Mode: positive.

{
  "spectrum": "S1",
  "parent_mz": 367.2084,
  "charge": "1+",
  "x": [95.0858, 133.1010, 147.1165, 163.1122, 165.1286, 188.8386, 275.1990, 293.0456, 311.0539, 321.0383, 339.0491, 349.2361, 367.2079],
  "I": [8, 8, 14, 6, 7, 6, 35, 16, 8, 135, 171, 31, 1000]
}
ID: The ion is C18H32NaO6+. Another ion of the same compound would help confirm this. Eluted at 8.6 min.

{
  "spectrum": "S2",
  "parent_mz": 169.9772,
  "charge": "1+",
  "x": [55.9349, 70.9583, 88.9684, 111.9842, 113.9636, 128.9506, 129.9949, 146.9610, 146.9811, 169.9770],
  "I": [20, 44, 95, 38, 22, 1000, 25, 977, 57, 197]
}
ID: Likely inorganic or metal-containing ion. Confidence 0.80. Eluted at 8.7 min.

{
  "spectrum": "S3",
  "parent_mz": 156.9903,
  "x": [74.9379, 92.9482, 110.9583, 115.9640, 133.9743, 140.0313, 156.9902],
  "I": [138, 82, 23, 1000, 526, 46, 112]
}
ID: Likely inorganic or metal-containing ion. Confidence 0.80. Eluted at 8.9 min.

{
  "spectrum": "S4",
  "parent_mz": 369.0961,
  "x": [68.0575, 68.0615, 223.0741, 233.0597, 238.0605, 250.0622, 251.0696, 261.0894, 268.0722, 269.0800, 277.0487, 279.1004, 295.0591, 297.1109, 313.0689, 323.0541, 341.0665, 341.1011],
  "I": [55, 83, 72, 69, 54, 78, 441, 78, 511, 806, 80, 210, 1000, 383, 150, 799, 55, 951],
  "annotation": ["", "", "C15H11O2+", "C16H9O2+", "", "", "C16H11O3+", "", "C16H12O4+•", "C16H13O4+", "C17H9O4+ (C3H8O3 lost)", "C18H15O3+ (C2H2O4 lost)", "C17H11O5+ (C3H6O2 lost)", "C18H17O4+ (C2O3 lost)", "", "C18H11O6+ (C2H6O lost)", "", "C19H17O6+ (CO lost)"]
}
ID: Likely formula C20H16O7 ([M+H]+, ion C20H17O7+). Confidence 0.83. Eluted at 8.9 min.

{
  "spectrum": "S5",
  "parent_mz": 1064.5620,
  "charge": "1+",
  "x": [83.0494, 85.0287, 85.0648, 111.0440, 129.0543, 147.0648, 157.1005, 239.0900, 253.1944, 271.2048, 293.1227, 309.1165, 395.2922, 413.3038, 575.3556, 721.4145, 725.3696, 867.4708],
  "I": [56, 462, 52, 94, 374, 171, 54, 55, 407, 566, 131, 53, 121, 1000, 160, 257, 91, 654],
  "annotation": ["C5H7O+", "C4H5O2+", "C5H9O+", "C6H7O2+", "C6H9O3+", "C6H11O4+", "C12H13+", "C12H15O5+", "C19H25+", "C19H27O+", "C12H21O8+", "C12H21O9+", "", "C27H41O3+", "", "C39H61O12+", "", "C45H71O16+"]
}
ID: Tentatively C=C(CCC1(O)OC2CC3C4CC=C5CC(OC6OC(CO)C(OC7OC(C)C(O)C(O)C7O)C(O)C6OC6OC(C)C(O)C(O)C6O)CCC5(C)C4CCC3(C)C2C1C)COC1OC(CO)C(O)C(O)C1O or a related isomer (C51H82O22, [M+NH4]+). Confidence 0.51. Eluted at 9.0 min.

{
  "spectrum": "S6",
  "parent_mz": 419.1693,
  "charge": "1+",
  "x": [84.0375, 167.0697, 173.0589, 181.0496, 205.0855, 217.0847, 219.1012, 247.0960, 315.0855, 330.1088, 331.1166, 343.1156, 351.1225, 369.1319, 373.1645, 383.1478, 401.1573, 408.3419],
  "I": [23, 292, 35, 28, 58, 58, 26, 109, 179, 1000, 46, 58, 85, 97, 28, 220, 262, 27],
  "annotation": ["", "C9H11O3+", "", "", "C12H13O3+", "C13H13O3+", "", "C14H15O4+", "C17H15O6+", "C18H18O6+•", "C18H19O6+ (C4H8O2 lost)", "", "C21H19O5+ (CH8O3 lost)", "C21H21O6+ (CH6O2 lost)", "", "C22H23O6+ (2 H2O lost)", "C22H25O7+ (H2O lost)", ""]
}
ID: Tentatively syringaresinol, COc1cc(C2OCC3C(c4cc(OC)c(O)c(OC)c4)OCC23)cc(OC)c1O or a related isomer (C22H26O8, [M+H]+). Confidence 0.65. Eluted at 9.0 min.
Ranked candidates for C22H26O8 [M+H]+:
- syringaresinol, COc1cc(C2OCC3C(c4cc(OC)c(O)c(OC)c4)OCC23)cc(OC)c1O (0.35)
- not listed (0.65)

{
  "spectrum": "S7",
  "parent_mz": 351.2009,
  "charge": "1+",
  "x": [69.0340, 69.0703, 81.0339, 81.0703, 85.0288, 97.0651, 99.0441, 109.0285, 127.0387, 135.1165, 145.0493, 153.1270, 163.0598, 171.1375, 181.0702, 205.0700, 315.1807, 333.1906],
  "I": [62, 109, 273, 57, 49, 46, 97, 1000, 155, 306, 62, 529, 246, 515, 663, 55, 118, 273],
  "annotation": ["C4H5O+", "C5H9+", "C5H5O+", "C6H9+", "C4H5O2+", "C6H9O+", "C5H7O2+", "C6H5O2+", "C6H7O3+", "C10H15+", "C6H9O4+", "C10H17O+", "C6H11O5+", "C10H19O2+", "C6H13O6+", "C8H13O6+", "C16H27O6+ (2 H2O lost)", "C16H29O7+ (H2O lost)"]
}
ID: Ion formula probably C16H31O8+. Confidence 0.60. Eluted at 9.2 min.

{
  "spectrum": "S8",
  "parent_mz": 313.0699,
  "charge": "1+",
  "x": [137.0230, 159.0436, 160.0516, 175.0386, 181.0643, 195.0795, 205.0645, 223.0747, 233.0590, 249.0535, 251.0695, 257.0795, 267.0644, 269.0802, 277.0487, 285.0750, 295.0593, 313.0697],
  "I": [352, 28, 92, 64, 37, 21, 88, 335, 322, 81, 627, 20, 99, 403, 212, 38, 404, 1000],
  "annotation": ["C7H5O3+", "C10H7O2+", "C10H8O2+•", "C10H7O3+", "C13H9O+", "", "C15H9O+", "C15H11O2+ (C2H2O4 lost)", "C16H9O2+ (CH4O4 lost)", "C16H9O3+ (CH2O2 + H2O lost)", "C16H11O3+ (CH2O3 lost)", "", "C16H11O4+ (CH2O2 lost)", "C16H13O4+ (CO2 lost)", "C17H9O4+ (2 H2O lost)", "C16H13O5+ (CO lost)", "C17H11O5+ (H2O lost)", "precursor"]
}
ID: Tentatively O=C(O)c1cc(-c2ccc(O)c(O)c2)c2cc(O)c(O)cc2c1 or a related isomer (C17H12O6, [M+H]+). Confidence 0.53. Eluted at 9.2 min.
Ranked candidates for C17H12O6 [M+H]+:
- O=C(O)c1cc(-c2ccc(O)c(O)c2)c2cc(O)c(O)cc2c1 (0.19)
- O=C(O)c1ccc2c(-c3ccc(O)c(O)c3)cc(O)c(O)c2c1 (0.04)
- not listed (0.77)

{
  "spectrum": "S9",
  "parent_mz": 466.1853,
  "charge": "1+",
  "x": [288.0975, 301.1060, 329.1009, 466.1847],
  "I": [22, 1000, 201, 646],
  "annotation": ["", "C17H17O5+", "C18H17O6+", "precursor"]
}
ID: Ion formula probably C26H28NO7+. Confidence 0.78. Eluted at 9.3 min.

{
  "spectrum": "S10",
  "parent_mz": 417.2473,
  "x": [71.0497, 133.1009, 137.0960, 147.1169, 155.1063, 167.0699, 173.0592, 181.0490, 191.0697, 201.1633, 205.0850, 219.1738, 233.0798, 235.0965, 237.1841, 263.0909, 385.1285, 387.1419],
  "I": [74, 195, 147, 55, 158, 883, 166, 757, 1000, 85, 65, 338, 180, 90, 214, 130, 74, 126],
  "annotation": ["C4H7O+", "C10H13+", "C9H13O+", "C11H15+", "C9H15O2+", "C9H11O3+", "C11H9O2+", "C9H9O4+", "C11H11O3+", "C15H21+", "C12H13O3+", "C15H23O+", "", "", "C15H25O2+", "", "", ""]
}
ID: Ion formula probably C21H37O8+. Confidence 0.87. Eluted at 9.4 min.
Ranked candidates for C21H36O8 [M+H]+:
- C=CC(C)(O)CC=CC1(C)CCC(C(C)(C)OC2OC(CO)C(O)C(O)C2O)O1 (0.14)
- C=CC(C)(CC=CC1(C)CCC(C(C)(C)O)O1)OC1OC(CO)C(O)C(O)C1O (0.03)
- C=C1CCC(O)C2(C)CCC(C(C)(C)O)C(OC3OC(CO)C(O)C(O)C3O)C12 (0.03)
- not listed (0.80)

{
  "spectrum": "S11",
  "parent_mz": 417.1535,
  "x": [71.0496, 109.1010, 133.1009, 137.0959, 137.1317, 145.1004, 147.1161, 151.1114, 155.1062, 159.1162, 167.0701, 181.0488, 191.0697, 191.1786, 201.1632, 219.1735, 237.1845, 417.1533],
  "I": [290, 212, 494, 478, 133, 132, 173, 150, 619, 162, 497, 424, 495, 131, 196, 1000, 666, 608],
  "annotation": ["C4H7O+", "C8H13+", "C10H13+", "C9H13O+", "C10H17+", "C11H13+", "C11H15+", "C10H15O+", "C9H15O2+", "C12H15+", "C9H11O3+", "C9H9O4+", "C11H11O3+", "", "C15H21+", "", "", "precursor"]
}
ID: The ion is C22H25O8+. A better scan would help confirm this. Confidence 0.97. Eluted at 9.4 min.

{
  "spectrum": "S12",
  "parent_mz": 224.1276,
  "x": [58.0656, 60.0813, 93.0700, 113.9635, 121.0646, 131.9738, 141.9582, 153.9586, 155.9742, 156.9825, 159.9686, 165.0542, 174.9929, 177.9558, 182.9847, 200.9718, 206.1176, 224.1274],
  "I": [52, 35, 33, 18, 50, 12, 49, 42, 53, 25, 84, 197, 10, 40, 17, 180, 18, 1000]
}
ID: Ion formula probably C12H18NO3+. Eluted at 9.5 min.

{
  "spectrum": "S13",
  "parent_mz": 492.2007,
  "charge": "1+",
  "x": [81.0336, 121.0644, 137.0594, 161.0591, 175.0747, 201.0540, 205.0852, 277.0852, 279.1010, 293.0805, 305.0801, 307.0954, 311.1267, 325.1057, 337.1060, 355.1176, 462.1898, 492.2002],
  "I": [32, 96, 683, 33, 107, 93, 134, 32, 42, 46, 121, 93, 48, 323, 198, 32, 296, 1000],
  "annotation": ["C5H5O+", "C8H9O+", "C8H9O2+", "C10H9O2+", "C11H11O2+", "C12H9O3+", "C12H13O3+", "C18H13O3+", "C18H15O3+", "C18H13O4+", "C19H13O4+", "C19H15O4+", "C19H19O4+", "C19H17O5+", "C20H17O5+", "C20H19O6+", "C27H28NO6+ (CH2O lost)", "precursor"]
}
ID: Tentatively COc1cc(C2Oc3c(OC)cc(C=CC(=O)NCCc4ccc(O)cc4)cc3C2CO)ccc1O or a related isomer (C28H29NO7, [M+H]+). Confidence 0.52. Eluted at 9.5 min.
Ranked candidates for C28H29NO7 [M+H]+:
- COc1cc(C2Oc3c(OC)cc(C=CC(=O)NCCc4ccc(O)cc4)cc3C2CO)ccc1O (0.40)
- not listed (0.60)

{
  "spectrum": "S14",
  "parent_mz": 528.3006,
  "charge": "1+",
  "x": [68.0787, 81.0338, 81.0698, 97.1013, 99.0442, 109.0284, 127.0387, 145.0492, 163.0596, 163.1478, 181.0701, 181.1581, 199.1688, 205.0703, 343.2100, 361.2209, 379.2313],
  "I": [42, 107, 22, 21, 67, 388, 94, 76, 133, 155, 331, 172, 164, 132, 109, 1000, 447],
  "annotation": ["", "C5H5O+", "", "", "C5H7O2+", "C6H5O2+", "C6H7O3+", "C6H9O4+", "C6H11O5+", "C12H19+", "C6H13O6+", "C12H21O+", "C12H23O2+", "C8H13O6+", "", "C18H33O7+", "C18H35O8+"]
}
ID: Likely formula C23H42O12 ([M+NH4]+, ion C23H46NO12+). Confidence 0.89. Eluted at 9.5 min.

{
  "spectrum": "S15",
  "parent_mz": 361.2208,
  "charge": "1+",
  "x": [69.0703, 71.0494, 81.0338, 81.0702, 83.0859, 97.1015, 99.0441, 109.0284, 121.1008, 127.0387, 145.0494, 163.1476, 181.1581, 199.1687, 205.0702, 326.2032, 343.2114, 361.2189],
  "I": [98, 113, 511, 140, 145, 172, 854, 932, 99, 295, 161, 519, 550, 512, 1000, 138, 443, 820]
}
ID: Mass differences fit H2O to 343.2114, C6H10O5 to 199.1687, C6H12O6 to 181.1581. By mass alone: 163.1476 C12H19+, 145.0494 C6H9O4+, 127.0387 C6H7O3+, 121.1008 C9H13+, 109.0284 C6H5O2+, 99.0441 C5H7O2+, 97.1015 C7H13+, 83.0859 C6H11+, 81.0702 C6H9+, 81.0338 C5H5O+, 71.0494 C4H7O+, 69.0703 C5H9+. Eluted at 9.8 min.

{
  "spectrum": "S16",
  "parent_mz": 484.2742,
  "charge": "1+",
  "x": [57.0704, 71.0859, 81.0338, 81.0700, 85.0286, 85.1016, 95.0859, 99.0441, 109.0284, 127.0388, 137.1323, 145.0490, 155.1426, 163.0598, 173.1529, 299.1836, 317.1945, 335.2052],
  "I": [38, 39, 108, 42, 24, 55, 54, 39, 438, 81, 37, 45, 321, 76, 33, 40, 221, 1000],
  "annotation": ["", "", "C5H5O+", "C6H9+", "", "C6H13+", "C7H11+", "", "C6H5O2+", "C6H7O3+", "", "C6H9O4+", "C10H19O+", "C6H11O5+", "", "", "C16H29O6+", "C16H31O7+"]
}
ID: Ion formula probably C21H42NO11+. Confidence 0.85. Eluted at 9.9 min.

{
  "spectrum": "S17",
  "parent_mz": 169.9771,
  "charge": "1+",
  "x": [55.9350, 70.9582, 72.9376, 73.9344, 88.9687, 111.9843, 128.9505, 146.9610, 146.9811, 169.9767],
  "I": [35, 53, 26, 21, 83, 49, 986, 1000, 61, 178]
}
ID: Likely inorganic or metal-containing ion. Confidence 0.80. Eluted at 10.0 min.

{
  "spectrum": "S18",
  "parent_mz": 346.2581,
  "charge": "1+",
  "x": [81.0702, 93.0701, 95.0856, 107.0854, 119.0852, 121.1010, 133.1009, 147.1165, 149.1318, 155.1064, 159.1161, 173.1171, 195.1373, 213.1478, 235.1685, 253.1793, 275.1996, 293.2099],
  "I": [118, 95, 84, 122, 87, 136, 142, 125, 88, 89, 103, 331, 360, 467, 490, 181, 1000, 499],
  "annotation": ["C6H9+", "C7H9+", "C7H11+", "C8H11+", "C9H11+", "C9H13+", "C10H13+", "C11H15+", "C11H17+", "C9H15O2+", "C12H15+", "C9H17O3+", "", "C12H21O3+", "C15H23O2+", "C15H25O3+ (C3H11NO2 lost)", "C18H27O2+ (H9NO3 lost)", "C18H29O3+ (2 H2O + NH3 lost)"]
}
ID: A weak lead: FA 18:2;O3, C18H32O5, [M+NH4]+. Confidence 0.52. Eluted at 10.0 min.

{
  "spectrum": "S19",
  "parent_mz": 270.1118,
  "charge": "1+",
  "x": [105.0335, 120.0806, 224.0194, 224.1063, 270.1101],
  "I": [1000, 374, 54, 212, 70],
  "annotation": ["C7H5O+ benzoyl", "C8H10N+ phenylalanine immonium", "", "C15H14NO+ (CH2O2 lost)", "precursor"]
}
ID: Likely N-Benzoyl-l-phenylalanine, O=C(NC(Cc1ccccc1)C(=O)O)c1ccccc1 (C16H15NO3, [M+H]+). Confidence 0.85. Eluted at 10.2 min.
Ranked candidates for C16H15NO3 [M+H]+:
- N-Benzoyl-l-phenylalanine, O=C(NC(Cc1ccccc1)C(=O)O)c1ccccc1 (0.85)
- not listed (0.15)

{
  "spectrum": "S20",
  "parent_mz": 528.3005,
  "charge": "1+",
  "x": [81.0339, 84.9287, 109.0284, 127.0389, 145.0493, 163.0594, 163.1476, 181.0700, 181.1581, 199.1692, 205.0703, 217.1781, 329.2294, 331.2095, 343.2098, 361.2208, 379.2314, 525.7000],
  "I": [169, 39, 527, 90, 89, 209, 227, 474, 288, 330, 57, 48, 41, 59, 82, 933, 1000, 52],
  "annotation": ["C5H5O+", "", "C6H5O2+", "C6H7O3+", "C6H9O4+", "C6H11O5+", "C12H19+", "C6H13O6+", "C12H21O+", "C12H23O2+", "C8H13O6+", "", "", "", "", "C18H33O7+", "C18H35O8+", ""]
}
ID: Likely formula C23H42O12 ([M+NH4]+, ion C23H46NO12+). Confidence 0.89. Eluted at 10.2 min.

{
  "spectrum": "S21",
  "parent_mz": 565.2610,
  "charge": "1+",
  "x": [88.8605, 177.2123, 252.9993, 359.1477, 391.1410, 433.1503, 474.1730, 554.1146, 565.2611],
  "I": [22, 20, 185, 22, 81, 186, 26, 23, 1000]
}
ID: The ion is C27H42NaO11+. Another ion of the same compound would help confirm this. Eluted at 10.3 min.

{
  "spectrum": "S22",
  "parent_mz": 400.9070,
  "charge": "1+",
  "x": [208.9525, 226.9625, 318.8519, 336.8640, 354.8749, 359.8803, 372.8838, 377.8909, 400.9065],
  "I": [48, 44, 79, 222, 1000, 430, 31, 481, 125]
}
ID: Likely inorganic or metal-containing ion. Confidence 0.65. Eluted at 10.5 min.

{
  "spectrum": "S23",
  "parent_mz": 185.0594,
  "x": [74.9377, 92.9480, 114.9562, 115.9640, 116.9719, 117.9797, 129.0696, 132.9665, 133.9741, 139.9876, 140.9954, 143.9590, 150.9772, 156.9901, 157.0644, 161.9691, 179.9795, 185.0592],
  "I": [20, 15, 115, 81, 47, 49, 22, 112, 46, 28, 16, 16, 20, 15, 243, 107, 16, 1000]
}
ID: Likely formula C12H8O2 ([M+H]+, ion C12H9O2+). Eluted at 10.7 min.

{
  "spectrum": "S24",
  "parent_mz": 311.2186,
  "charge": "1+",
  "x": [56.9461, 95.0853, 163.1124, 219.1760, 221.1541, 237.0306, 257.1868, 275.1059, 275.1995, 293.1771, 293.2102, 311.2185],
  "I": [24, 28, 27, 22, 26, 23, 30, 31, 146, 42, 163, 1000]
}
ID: Mass differences fit 3 H2O to 257.1868. By mass alone: 95.0853 C7H11+. Eluted at 10.8 min.

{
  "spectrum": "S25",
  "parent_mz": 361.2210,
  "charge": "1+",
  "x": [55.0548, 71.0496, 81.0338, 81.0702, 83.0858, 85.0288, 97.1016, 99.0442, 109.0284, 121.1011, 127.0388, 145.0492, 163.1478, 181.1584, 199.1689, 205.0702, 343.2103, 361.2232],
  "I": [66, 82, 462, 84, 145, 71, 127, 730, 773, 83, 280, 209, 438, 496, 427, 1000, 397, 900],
  "annotation": ["C4H7+", "C4H7O+", "C5H5O+", "C6H9+", "C6H11+", "C4H5O2+", "C7H13+", "C5H7O2+", "C6H5O2+", "C9H13+", "C6H7O3+", "C6H9O4+", "C12H19+", "C12H21O+", "C12H23O2+", "C8H13O6+", "C18H31O6+ (H2O lost)", "precursor"]
}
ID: Ion formula probably C18H33O7+. Confidence 0.69. Eluted at 10.9 min.

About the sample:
Organism: Solanum
MS platform: Q Exactive Plus
Preparation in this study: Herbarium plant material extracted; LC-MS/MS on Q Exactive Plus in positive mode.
Sample: material: herbarium plant specimen; method: positive mode, Q Exactive Plus
Project: RFA Herbarium Solanum samples 2018
Tags: Solanum, Herbarium
